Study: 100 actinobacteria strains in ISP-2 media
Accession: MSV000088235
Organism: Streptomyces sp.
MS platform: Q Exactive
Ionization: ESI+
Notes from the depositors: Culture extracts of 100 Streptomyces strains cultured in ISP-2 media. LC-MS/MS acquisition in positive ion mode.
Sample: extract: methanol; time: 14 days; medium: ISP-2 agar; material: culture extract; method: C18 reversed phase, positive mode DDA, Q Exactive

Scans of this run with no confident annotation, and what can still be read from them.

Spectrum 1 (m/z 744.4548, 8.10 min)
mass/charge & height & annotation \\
100.0758 & 999 & C5H10NO+ \\
101.0792 & 25 &  \\
128.0708 & 25 &  \\
129.1024 & 282 & C6H13N2O+ \\
144.0656 & 43 & C6H10NO3+ \\
155.0817 & 271 & C7H11N2O2+ \\
176.0709 & 186 & C10H10NO2+ \\
179.1181 & 78 & C10H15N2O+ \\
192.0657 & 31 &  \\
197.1287 & 322 & C10H17N2O2+ \\
211.1080 & 27 &  \\
215.1394 & 170 & C10H19N2O3+ \\
221.0925 & 548 & C11H13N2O3+ \\
222.0765 & 106 &  \\
222.0953 & 34 &  \\
282.2432 & 388 & C17H32NO2+ \\
283.2466 & 32 &  \\
285.1234 & 28 &  \\
324.1926 & 28 &  \\
348.1560 & 824 & C17H22N3O5+ \\
349.1593 & 79 &  \\
366.1665 & 213 & C17H24N3O6+ \\
367.1707 & 21 &  \\
403.2597 & 221 & C23H35N2O4+ \\
404.2628 & 30 &  \\
434.1928 & 199 & C21H28N3O7+ \\
435.1960 & 22 &  \\
502.3278 & 67 & C28H44N3O5+ \\
530.3231 & 618 & C29H44N3O6+ \\
531.3262 & 87 &  \\
548.3337 & 392 & C29H46N3O7+ \\
549.3375 & 72 &  \\
562.2881 & 333 & C27H40N5O8+ \\
563.2911 & 62 &  \\
616.3602 & 53 &  \\
744.4554 & 548 & C39H62N5O9+ precursor \\
What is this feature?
C39H62N5O9+; most likely C39H61N5O9 as [M+H]+. No structure assigned.
Possible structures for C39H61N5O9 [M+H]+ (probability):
  CCCCCCCCCCCC(=O)N(O)CCCCC(NC(=O)C1(C)COC(c2ccccc2O)=N1)C(=O)OC(C)CC(=O)NC1CCCCNC1=O (in silico), p=0.10
  not listed, p=0.90

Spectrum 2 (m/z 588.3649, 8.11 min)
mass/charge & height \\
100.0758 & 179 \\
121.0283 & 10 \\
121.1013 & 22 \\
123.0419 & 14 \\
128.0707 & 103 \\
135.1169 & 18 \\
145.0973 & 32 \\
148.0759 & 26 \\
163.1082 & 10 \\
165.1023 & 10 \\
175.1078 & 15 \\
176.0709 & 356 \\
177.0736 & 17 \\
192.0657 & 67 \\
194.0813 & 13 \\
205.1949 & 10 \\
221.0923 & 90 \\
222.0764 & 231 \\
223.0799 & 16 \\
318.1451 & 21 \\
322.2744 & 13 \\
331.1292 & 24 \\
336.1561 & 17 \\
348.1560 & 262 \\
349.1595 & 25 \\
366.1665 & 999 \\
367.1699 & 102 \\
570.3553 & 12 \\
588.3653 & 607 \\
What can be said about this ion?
Candidate ion formulas, none certain: C32H50N3O7+ (score 0.78, explains 92%). The first would be C32H49N3O7 as [M+H]+. Under C32H50N3O7+: fragments: 366.1665 C17H24N3O6+, 348.1560 C17H22N3O5+, 222.0764 C11H12NO4+, 221.0923 C11H13N2O3+, 192.0657 C10H10NO3+, 176.0709 C10H10NO2+, 128.0707 C6H10NO2+, 100.0758 C5H10NO+. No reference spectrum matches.

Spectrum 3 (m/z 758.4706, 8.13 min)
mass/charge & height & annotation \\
100.0758 & 999 & C5H10NO+ \\
101.0793 & 38 &  \\
123.0805 & 23 &  \\
128.0707 & 22 &  \\
129.1024 & 259 & C6H13N2O+ \\
144.0656 & 34 &  \\
155.0817 & 262 & C7H11N2O2+ \\
176.0709 & 148 & C10H10NO2+ \\
179.1182 & 68 & C10H15N2O+ \\
197.1288 & 301 & C10H17N2O2+ \\
207.0768 & 30 &  \\
215.1394 & 158 & C10H19N2O3+ \\
221.0924 & 480 & C11H13N2O3+ \\
222.0765 & 104 &  \\
222.0956 & 34 &  \\
285.1239 & 29 &  \\
296.2589 & 271 & C18H34NO2+ \\
297.2625 & 27 &  \\
324.1919 & 26 &  \\
334.1404 & 49 & C16H20N3O5+ \\
348.1560 & 693 & C17H22N3O5+ \\
349.1592 & 76 &  \\
366.1664 & 152 & C17H24N3O6+ \\
417.2751 & 176 & C24H37N2O4+ \\
434.1928 & 178 & C21H28N3O7+ \\
516.3436 & 50 & C29H46N3O5+ \\
543.3264 & 25 &  \\
544.3386 & 526 & C30H46N3O6+ \\
545.3416 & 93 &  \\
561.3391 & 22 &  \\
562.2891 & 279 & C27H40N5O8+ \\
562.3505 & 329 &  \\
563.2899 & 54 &  \\
563.3516 & 62 &  \\
630.3751 & 38 &  \\
758.4714 & 446 & C40H64N5O9+ precursor \\
Best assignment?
C40H64N5O9+; most likely C40H63N5O9 as [M+H]+. No structure assigned. This scan alone may not settle the call.

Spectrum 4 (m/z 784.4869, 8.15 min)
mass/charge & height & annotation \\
100.0758 & 999 & C5H10NO+ \\
101.0792 & 24 &  \\
123.0419 & 28 &  \\
128.0707 & 20 &  \\
129.1024 & 231 & C6H13N2O+ \\
144.0657 & 32 &  \\
155.0818 & 237 & C7H11N2O2+ \\
165.1025 & 24 &  \\
176.0709 & 162 & C10H10NO2+ \\
179.1181 & 66 & C10H15N2O+ \\
192.0657 & 22 &  \\
197.1288 & 303 & C10H17N2O2+ \\
215.1395 & 142 & C10H19N2O3+ \\
221.0925 & 544 & C11H13N2O3+ \\
222.0765 & 118 &  \\
222.0948 & 26 &  \\
285.1234 & 31 &  \\
322.2746 & 250 & C20H36NO2+ \\
323.2783 & 24 &  \\
324.1920 & 31 &  \\
348.1560 & 717 & C17H22N3O5+ \\
349.1595 & 68 &  \\
366.1667 & 190 & C17H24N3O6+ \\
367.1714 & 23 &  \\
434.1930 & 181 & C21H28N3O7+ \\
443.2911 & 156 & C26H39N2O4+ \\
444.2951 & 22 &  \\
542.3596 & 50 & C31H48N3O5+ \\
562.2883 & 268 & C27H40N5O8+ \\
563.2913 & 49 &  \\
570.3549 & 456 & C32H48N3O6+ \\
571.3580 & 95 &  \\
588.3655 & 353 &  \\
589.3691 & 65 &  \\
656.3905 & 35 &  \\
784.4868 & 446 & C42H66N5O9+ precursor \\
Identity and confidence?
Ion formula probably C42H66N5O9+.

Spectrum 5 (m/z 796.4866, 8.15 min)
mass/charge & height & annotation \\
100.0758 & 999 & C5H10NO+ \\
101.0792 & 25 &  \\
129.1024 & 247 & C6H13N2O+ \\
144.0658 & 25 &  \\
155.0817 & 243 & C7H11N2O2+ \\
165.1024 & 17 &  \\
176.0708 & 163 & C10H10NO2+ \\
179.1181 & 59 & C10H15N2O+ \\
192.0658 & 24 &  \\
197.1287 & 270 & C10H17N2O2+ \\
215.1394 & 148 & C10H19N2O3+ \\
217.1957 & 27 &  \\
221.0924 & 499 & C11H13N2O3+ \\
222.0765 & 124 &  \\
222.0949 & 29 &  \\
285.1234 & 25 &  \\
318.1452 & 25 &  \\
334.2745 & 227 & C21H36NO2+ \\
335.2781 & 20 &  \\
348.1560 & 725 & C17H22N3O5+ \\
349.1592 & 65 &  \\
366.1665 & 207 & C17H24N3O6+ \\
367.1711 & 18 &  \\
434.1928 & 156 &  \\
435.1967 & 17 &  \\
455.2910 & 110 & C27H39N2O4+ \\
456.2956 & 17 &  \\
554.3599 & 43 &  \\
562.2881 & 276 &  \\
563.2908 & 50 &  \\
582.3548 & 388 & C33H48N3O6+ \\
583.3577 & 71 &  \\
600.3654 & 285 &  \\
601.3684 & 58 &  \\
668.3918 & 32 &  \\
796.4866 & 335 & C43H66N5O9+ precursor \\
What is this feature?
C43H66N5O9+; most likely C43H65N5O9 as [M+H]+. No structure assigned.

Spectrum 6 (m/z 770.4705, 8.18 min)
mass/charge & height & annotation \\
100.0758 & 999 & C5H10NO+ \\
101.0792 & 22 &  \\
121.1012 & 20 &  \\
128.0708 & 22 &  \\
129.1024 & 249 & C6H13N2O+ \\
144.0658 & 31 &  \\
155.0817 & 239 & C7H11N2O2+ \\
165.1025 & 22 &  \\
176.0708 & 191 & C10H10NO2+ \\
179.1181 & 66 & C10H15N2O+ \\
191.1797 & 23 &  \\
192.0655 & 25 &  \\
197.1287 & 316 & C10H17N2O2+ \\
211.1079 & 21 &  \\
215.1394 & 149 & C10H19N2O3+ \\
221.0924 & 499 & C11H13N2O3+ \\
222.0764 & 110 &  \\
222.0949 & 29 &  \\
285.1237 & 26 &  \\
308.2588 & 295 & C19H34NO2+ \\
309.2624 & 38 &  \\
348.1560 & 763 & C17H22N3O5+ \\
349.1592 & 75 &  \\
366.1665 & 205 & C17H24N3O6+ \\
429.2754 & 131 & C25H37N2O4+ \\
434.1928 & 191 & C21H28N3O7+ \\
435.1952 & 20 &  \\
528.3434 & 55 & C30H46N3O5+ \\
556.3390 & 448 & C31H46N3O6+ \\
557.3422 & 87 &  \\
562.2881 & 299 & C27H40N5O8+ \\
563.2922 & 47 &  \\
574.3493 & 319 & C31H48N3O7+ \\
575.3524 & 71 &  \\
642.3757 & 34 &  \\
770.4708 & 444 & C41H64N5O9+ precursor \\
Annotation?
Ion formula probably C41H64N5O9+.
Possible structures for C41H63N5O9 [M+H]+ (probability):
  CCCCCCCCCCCC=CC(=O)N(O)CCCCC(NC(=O)C1(C)COC(c2ccccc2O)=N1)C(=O)OC(C)CC(=O)NC1CCCCNC1=O (in silico), p=0.10
  CCCCCCCCCCCC=CC(=O)N(O)CCCCC(NC(=O)C1N=C(c2ccccc2O)OC1C)C(=O)OC(C)CC(=O)NC1CCCCNC1=O (in silico), p=0.03
  not listed, p=0.87

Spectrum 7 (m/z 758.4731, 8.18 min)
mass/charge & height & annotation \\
100.0758 & 999 & C5H10NO+ \\
101.0793 & 47 &  \\
123.0418 & 72 &  \\
123.0805 & 52 & C8H11O+ \\
128.0707 & 52 & C6H10NO2+ \\
129.1025 & 298 & C6H13N2O+ \\
137.0575 & 42 &  \\
144.0658 & 45 & C6H10NO3+ \\
155.0817 & 235 & C7H11N2O2+ \\
176.0709 & 186 & C10H10NO2+ \\
179.1181 & 85 & C10H15N2O+ \\
181.0836 & 33 &  \\
197.1286 & 322 & C10H17N2O2+ \\
215.1396 & 175 & C10H19N2O3+ \\
221.0925 & 580 & C11H13N2O3+ \\
222.0764 & 116 &  \\
222.0958 & 63 &  \\
295.2467 & 40 &  \\
296.2589 & 354 & C18H34NO2+ \\
297.2625 & 41 &  \\
346.1397 & 33 &  \\
348.1561 & 756 & C17H22N3O5+ \\
349.1593 & 128 &  \\
366.1660 & 210 & C17H24N3O6+ \\
417.2756 & 209 & C24H37N2O4+ \\
434.1928 & 232 & C21H28N3O7+ \\
516.3429 & 60 & C29H46N3O5+ \\
544.3389 & 467 & C30H46N3O6+ \\
545.3415 & 93 &  \\
561.3358 & 38 &  \\
562.2877 & 312 & C27H40N5O8+ \\
562.3485 & 347 & C30H48N3O7+ \\
563.2914 & 56 &  \\
563.3509 & 40 &  \\
630.3753 & 40 & C34H52N3O8+ \\
758.4700 & 515 & C40H64N5O9+ precursor \\
What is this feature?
Ion formula probably C40H64N5O9+. This scan alone may not settle the call.

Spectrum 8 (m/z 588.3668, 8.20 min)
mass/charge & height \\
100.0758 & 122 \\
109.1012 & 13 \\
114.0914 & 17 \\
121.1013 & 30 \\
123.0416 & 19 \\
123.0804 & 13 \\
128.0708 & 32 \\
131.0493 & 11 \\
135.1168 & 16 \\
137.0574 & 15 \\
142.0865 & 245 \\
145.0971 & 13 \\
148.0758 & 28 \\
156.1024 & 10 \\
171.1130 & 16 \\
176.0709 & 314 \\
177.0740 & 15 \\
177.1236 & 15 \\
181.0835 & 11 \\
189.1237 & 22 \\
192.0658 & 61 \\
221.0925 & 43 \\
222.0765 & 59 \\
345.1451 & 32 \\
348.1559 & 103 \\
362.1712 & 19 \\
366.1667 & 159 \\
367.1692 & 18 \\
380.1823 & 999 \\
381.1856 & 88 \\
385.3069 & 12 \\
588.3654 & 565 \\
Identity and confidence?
Small ions: 142.0865 C7H12NO2+, 100.0758 C5H10NO+. No confident formula. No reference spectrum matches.

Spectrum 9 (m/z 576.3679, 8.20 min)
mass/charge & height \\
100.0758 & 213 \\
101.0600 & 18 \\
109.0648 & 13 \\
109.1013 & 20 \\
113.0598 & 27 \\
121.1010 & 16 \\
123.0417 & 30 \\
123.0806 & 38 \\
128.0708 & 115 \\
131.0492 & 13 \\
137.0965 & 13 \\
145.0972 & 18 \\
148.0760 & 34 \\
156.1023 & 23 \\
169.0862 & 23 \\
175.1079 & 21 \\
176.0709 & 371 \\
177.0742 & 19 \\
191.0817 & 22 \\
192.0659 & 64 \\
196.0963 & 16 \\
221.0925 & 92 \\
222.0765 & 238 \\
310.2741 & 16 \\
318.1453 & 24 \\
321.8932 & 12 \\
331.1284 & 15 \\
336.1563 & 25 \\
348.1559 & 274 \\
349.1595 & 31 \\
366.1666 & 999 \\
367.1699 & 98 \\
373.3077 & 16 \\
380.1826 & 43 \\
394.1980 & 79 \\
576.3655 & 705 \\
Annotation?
Small ions: 128.0708 C6H10NO2+, 100.0758 C5H10NO+. No confident formula. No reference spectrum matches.

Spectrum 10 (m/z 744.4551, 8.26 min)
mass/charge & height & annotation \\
100.0758 & 999 & C5H10NO+ \\
101.0792 & 29 &  \\
123.0417 & 35 &  \\
129.1024 & 260 & C6H13N2O+ \\
144.0657 & 31 &  \\
155.0817 & 280 & C7H11N2O2+ \\
176.0708 & 226 & C10H10NO2+ \\
179.1180 & 65 & C10H15N2O+ \\
192.0659 & 34 &  \\
197.1287 & 307 & C10H17N2O2+ \\
211.1082 & 26 &  \\
215.1394 & 196 & C10H19N2O3+ \\
221.0925 & 575 & C11H13N2O3+ \\
222.0764 & 101 &  \\
222.0958 & 40 &  \\
282.2433 & 343 & C17H32NO2+ \\
283.2473 & 37 &  \\
285.1237 & 40 & C16H17N2O3+ \\
313.1183 & 31 &  \\
318.1455 & 27 &  \\
324.1917 & 33 &  \\
348.1559 & 885 & C17H22N3O5+ \\
349.1592 & 84 &  \\
366.1667 & 209 & C17H24N3O6+ \\
403.2599 & 216 & C23H35N2O4+ \\
404.2631 & 32 &  \\
434.1932 & 194 & C21H28N3O7+ \\
502.3281 & 62 & C28H44N3O5+ \\
530.3229 & 632 & C29H44N3O6+ \\
531.3266 & 108 &  \\
548.3337 & 383 & C29H46N3O7+ \\
549.3370 & 78 &  \\
562.2881 & 353 & C27H40N5O8+ \\
563.2892 & 62 &  \\
616.3609 & 42 &  \\
744.4555 & 554 & C39H62N5O9+ precursor \\
Best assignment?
C39H62N5O9+; most likely C39H61N5O9 as [M+H]+. No structure assigned.
Possible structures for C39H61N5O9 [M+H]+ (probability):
  CCCCCCCCCCCC(=O)N(O)CCCCC(NC(=O)C1(C)COC(c2ccccc2O)=N1)C(=O)OC(C)CC(=O)NC1CCCCNC1=O (in silico), p=0.10
  not listed, p=0.90

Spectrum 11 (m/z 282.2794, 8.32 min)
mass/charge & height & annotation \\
100.0758 & 103 & C5H10NO+ \\
107.0857 & 96 & C8H11+ \\
109.0650 & 49 & C7H9O+ \\
109.1014 & 211 & C8H13+ \\
111.0807 & 189 & C7H11O+ \\
111.1170 & 252 & C8H15+ \\
113.0600 & 59 &  \\
114.0916 & 217 & C6H12NO+ \\
121.1015 & 254 & C9H13+ \\
123.0806 & 175 & C8H11O+ \\
123.1171 & 69 & C9H15+ \\
125.0964 & 99 & C8H13O+ \\
128.1072 & 137 & C7H14NO+ \\
135.1171 & 243 & C10H15+ \\
137.1327 & 61 & C10H17+ \\
139.1119 & 80 & C9H15O+ \\
142.1229 & 66 & C8H16NO+ \\
149.1329 & 261 & C11H17+ \\
151.1484 & 61 & C11H19+ \\
153.1277 & 49 & C10H17O+ \\
156.1385 & 72 & C9H18NO+ \\
163.1485 & 148 &  \\
165.1642 & 67 & C12H21+ \\
167.1434 & 64 & C11H19O+ \\
169.0861 & 69 &  \\
170.1544 & 53 & C10H20NO+ \\
177.1639 & 111 &  \\
184.1695 & 50 & C11H22NO+ (loss of C7H14) \\
191.1799 & 47 &  \\
198.1856 & 47 & C12H24NO+ (loss of C6H12) \\
225.1124 & 45 &  \\
242.2482 & 54 & C15H32NO+ (loss of C3H4) \\
247.2426 & 643 & C18H31+ (loss of H2O + NH3) \\
248.2462 & 67 &  \\
265.2531 & 389 & C18H33O+ (loss of NH3) \\
282.2797 & 999 & C18H36NO+ precursor \\
Which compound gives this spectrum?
A weak lead: FA 18:1 amide, C18H35NO, [M+H]+.

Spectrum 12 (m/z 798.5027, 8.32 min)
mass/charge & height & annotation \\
100.0758 & 999 & C5H10NO+ \\
101.0792 & 26 &  \\
128.0707 & 23 &  \\
129.1024 & 224 & C6H13N2O+ \\
144.0657 & 24 &  \\
155.0818 & 236 & C7H11N2O2+ \\
165.1025 & 18 &  \\
176.0709 & 161 & C10H10NO2+ \\
179.1182 & 59 & C10H15N2O+ \\
192.0660 & 22 &  \\
197.1288 & 272 & C10H17N2O2+ \\
211.1082 & 23 &  \\
215.1395 & 148 & C10H19N2O3+ \\
221.0925 & 529 & C11H13N2O3+ \\
222.0765 & 102 &  \\
222.0954 & 30 &  \\
285.1239 & 27 &  \\
324.1924 & 21 &  \\
336.2903 & 253 & C21H38NO2+ \\
337.2941 & 27 &  \\
348.1561 & 739 & C17H22N3O5+ \\
349.1593 & 65 &  \\
366.1666 & 210 & C17H24N3O6+ \\
367.1704 & 18 &  \\
434.1930 & 168 & C21H28N3O7+ \\
457.3069 & 150 & C27H41N2O4+ \\
458.3099 & 19 &  \\
556.3749 & 47 & C32H50N3O5+ \\
562.2883 & 278 & C27H40N5O8+ \\
563.2909 & 34 &  \\
584.3706 & 423 & C33H50N3O6+ \\
585.3736 & 75 &  \\
602.3813 & 310 &  \\
603.3843 & 59 &  \\
670.4067 & 29 &  \\
798.5026 & 402 & C43H68N5O9+ precursor \\
Best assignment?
Ion formula probably C43H68N5O9+. This scan alone may not settle the call.

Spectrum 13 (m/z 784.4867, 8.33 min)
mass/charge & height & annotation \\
100.0759 & 999 & C5H10NO+ \\
101.0792 & 23 &  \\
114.0917 & 25 &  \\
123.0419 & 24 &  \\
128.0709 & 27 &  \\
129.1025 & 240 & C6H13N2O+ \\
144.0659 & 33 &  \\
155.0818 & 233 & C7H11N2O2+ \\
176.0710 & 162 & C10H10NO2+ \\
179.1182 & 61 & C10H15N2O+ \\
192.0660 & 25 &  \\
197.1289 & 293 & C10H17N2O2+ \\
211.1085 & 22 &  \\
215.1396 & 158 & C10H19N2O3+ \\
221.0926 & 549 & C11H13N2O3+ \\
222.0766 & 106 &  \\
222.0958 & 33 &  \\
285.1237 & 34 &  \\
322.2747 & 278 & C20H36NO2+ \\
323.2782 & 38 &  \\
348.1562 & 733 & C17H22N3O5+ \\
349.1599 & 72 &  \\
366.1669 & 196 & C17H24N3O6+ \\
434.1932 & 179 & C21H28N3O7+ \\
435.1964 & 20 &  \\
443.2915 & 162 & C26H39N2O4+ \\
444.2947 & 23 &  \\
542.3591 & 60 & C31H48N3O5+ \\
562.2886 & 285 & C27H40N5O8+ \\
563.2911 & 37 &  \\
570.3551 & 461 & C32H48N3O6+ \\
571.3585 & 97 &  \\
588.3657 & 330 &  \\
589.3689 & 67 &  \\
656.3914 & 33 &  \\
784.4873 & 407 & C42H66N5O9+ precursor \\
Annotation?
Ion formula probably C42H66N5O9+.

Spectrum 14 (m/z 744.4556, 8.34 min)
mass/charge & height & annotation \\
100.0758 & 999 & C5H10NO+ \\
123.0418 & 60 &  \\
129.1024 & 256 & C6H13N2O+ \\
137.0575 & 43 &  \\
144.0658 & 45 & C6H10NO3+ \\
155.0817 & 237 & C7H11N2O2+ \\
165.1023 & 31 &  \\
176.0709 & 176 & C10H10NO2+ \\
179.1181 & 49 & C10H15N2O+ \\
192.0660 & 27 &  \\
195.0996 & 35 &  \\
197.1288 & 401 & C10H17N2O2+ \\
215.1394 & 178 & C10H19N2O3+ \\
221.0925 & 541 & C11H13N2O3+ \\
222.0765 & 125 &  \\
222.0962 & 32 &  \\
282.2432 & 378 & C17H32NO2+ \\
283.2468 & 33 &  \\
324.1926 & 31 &  \\
330.1454 & 28 &  \\
348.1560 & 804 & C17H22N3O5+ \\
349.1595 & 90 &  \\
366.1663 & 204 & C17H24N3O6+ \\
403.2601 & 221 & C23H35N2O4+ \\
404.2630 & 34 &  \\
434.1927 & 209 & C21H28N3O7+ \\
501.3199 & 30 &  \\
502.3284 & 81 & C28H44N3O5+ \\
530.3232 & 575 & C29H44N3O6+ \\
531.3267 & 89 &  \\
548.3338 & 410 & C29H46N3O7+ \\
549.3395 & 55 &  \\
562.2883 & 311 & C27H40N5O8+ \\
563.2928 & 79 &  \\
616.3608 & 36 &  \\
744.4558 & 557 & C39H62N5O9+ precursor \\
Best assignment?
C39H62N5O9+; most likely C39H61N5O9 as [M+H]+. No structure assigned.
Possible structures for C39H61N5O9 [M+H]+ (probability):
  CCCCCCCCCCCC(=O)N(O)CCCCC(NC(=O)C1(C)COC(c2ccccc2O)=N1)C(=O)OC(C)CC(=O)NC1CCCCNC1=O (in silico), p=0.10
  not listed, p=0.90

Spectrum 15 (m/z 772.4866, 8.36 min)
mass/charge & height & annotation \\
100.0758 & 999 & C5H10NO+ \\
101.0791 & 33 &  \\
128.0707 & 23 &  \\
129.1024 & 273 & C6H13N2O+ \\
144.0658 & 33 &  \\
155.0817 & 245 & C7H11N2O2+ \\
176.0708 & 170 & C10H10NO2+ \\
179.1181 & 68 & C10H15N2O+ \\
192.0657 & 23 &  \\
197.1287 & 320 & C10H17N2O2+ \\
211.1080 & 28 &  \\
215.1394 & 172 & C10H19N2O3+ \\
221.0924 & 578 & C11H13N2O3+ \\
222.0765 & 118 &  \\
222.0952 & 28 &  \\
285.1233 & 34 &  \\
310.2745 & 332 & C19H36NO2+ \\
311.2785 & 33 &  \\
313.1187 & 23 &  \\
348.1560 & 839 & C17H22N3O5+ \\
349.1593 & 88 &  \\
366.1665 & 222 & C17H24N3O6+ \\
367.1704 & 25 &  \\
431.2912 & 218 & C25H39N2O4+ \\
432.2948 & 25 &  \\
434.1929 & 224 & C21H28N3O7+ \\
435.1957 & 26 &  \\
530.3592 & 61 & C30H48N3O5+ \\
558.3547 & 546 & C31H48N3O6+ \\
559.3580 & 102 &  \\
562.2880 & 347 & C27H40N5O8+ \\
563.2915 & 61 &  \\
576.3653 & 383 &  \\
577.3682 & 74 &  \\
644.3918 & 46 &  \\
772.4862 & 513 & C41H66N5O9+ precursor \\
What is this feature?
Ion formula probably C41H66N5O9+.
Possible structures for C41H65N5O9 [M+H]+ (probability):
  CCCCCCCCCCCCCC(=O)N(O)CCCCC(NC(=O)C1(C)COC(c2ccccc2O)=N1)C(=O)OC(C)CC(=O)NC1CCCCNC1=O (in silico), p=0.14
  not listed, p=0.86

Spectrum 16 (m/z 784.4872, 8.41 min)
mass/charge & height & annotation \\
100.0758 & 999 & C5H10NO+ \\
123.0419 & 56 &  \\
127.0870 & 21 &  \\
129.1024 & 256 & C6H13N2O+ \\
144.0658 & 35 &  \\
155.0817 & 252 & C7H11N2O2+ \\
176.0709 & 177 & C10H10NO2+ \\
179.1182 & 66 & C10H15N2O+ \\
192.0660 & 22 &  \\
195.1003 & 22 &  \\
197.1288 & 323 & C10H17N2O2+ \\
198.1321 & 24 &  \\
211.1081 & 25 &  \\
215.1396 & 155 & C10H19N2O3+ \\
221.0925 & 527 & C11H13N2O3+ \\
222.0765 & 115 &  \\
222.0958 & 32 &  \\
285.1241 & 42 & C16H17N2O3+ \\
322.2747 & 324 & C20H36NO2+ \\
323.2783 & 30 &  \\
324.1927 & 30 &  \\
348.1560 & 706 & C17H22N3O5+ \\
349.1599 & 74 &  \\
366.1666 & 203 & C17H24N3O6+ \\
434.1926 & 196 & C21H28N3O7+ \\
443.2911 & 165 & C26H39N2O4+ \\
444.2947 & 29 &  \\
542.3599 & 49 &  \\
562.2885 & 291 & C27H40N5O8+ \\
563.2903 & 47 &  \\
570.3548 & 520 & C32H48N3O6+ \\
571.3588 & 89 &  \\
588.3653 & 381 &  \\
589.3693 & 84 &  \\
656.3897 & 52 & C36H54N3O8+ \\
784.4867 & 446 & C42H66N5O9+ precursor \\
Best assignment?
Ion formula probably C42H66N5O9+.
